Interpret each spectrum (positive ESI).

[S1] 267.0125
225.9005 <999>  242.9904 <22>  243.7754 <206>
Likely inorganic or metal-containing ion. tR 565 s. CE 35.

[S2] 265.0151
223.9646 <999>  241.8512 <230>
Likely inorganic or metal-containing ion. This scan alone may not settle the call. tR 566 s. CE 35.

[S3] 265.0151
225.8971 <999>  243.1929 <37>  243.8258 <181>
Likely inorganic or metal-containing ion. This scan alone may not settle the call. tR 567 s. CE 35.

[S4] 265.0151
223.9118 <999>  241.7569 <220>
Likely inorganic or metal-containing ion. This scan alone may not settle the call. tR 567 s. CE 35.

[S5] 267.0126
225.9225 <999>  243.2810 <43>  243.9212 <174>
Likely inorganic or metal-containing ion. This scan alone may not settle the call. tR 568 s. CE 35.

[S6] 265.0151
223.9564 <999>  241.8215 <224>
Likely inorganic or metal-containing ion. tR 569 s. CE 35.

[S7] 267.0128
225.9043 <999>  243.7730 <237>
Likely inorganic or metal-containing ion. tR 570 s. CE 35.

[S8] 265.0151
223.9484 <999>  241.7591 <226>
Likely inorganic or metal-containing ion. This scan alone may not settle the call. tR 571 s. CE 35.

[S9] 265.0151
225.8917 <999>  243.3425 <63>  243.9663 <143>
Likely inorganic or metal-containing ion. This scan alone may not settle the call. tR 571 s. CE 35.

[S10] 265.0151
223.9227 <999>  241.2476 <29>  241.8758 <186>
Likely inorganic or metal-containing ion. This scan alone may not settle the call. tR 572 s. CE 35.

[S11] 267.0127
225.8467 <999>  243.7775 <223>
Likely inorganic or metal-containing ion. This scan alone may not settle the call. tR 573 s. CE 35.

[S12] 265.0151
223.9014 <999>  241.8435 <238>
Likely inorganic or metal-containing ion. This scan alone may not settle the call. tR 574 s. CE 35.

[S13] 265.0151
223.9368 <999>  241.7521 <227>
Likely inorganic or metal-containing ion. This scan alone may not settle the call. tR 575 s. CE 35.

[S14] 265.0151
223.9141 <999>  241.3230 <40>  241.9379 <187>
Likely inorganic or metal-containing ion. This scan alone may not settle the call. tR 576 s. CE 35.

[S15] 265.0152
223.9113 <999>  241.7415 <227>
Likely inorganic or metal-containing ion. This scan alone may not settle the call. tR 578 s. CE 35.

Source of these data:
Listed for the study as a whole: Petroselinum crispum, blank sample
Acquired on: LTQ-FT (Thermo Fisher Scientific)
Sample: organism: Petroselinum crispum; tissue: root; treatment: cultivation shelf grown
Title: LC-MS analysis of parsley
Accession: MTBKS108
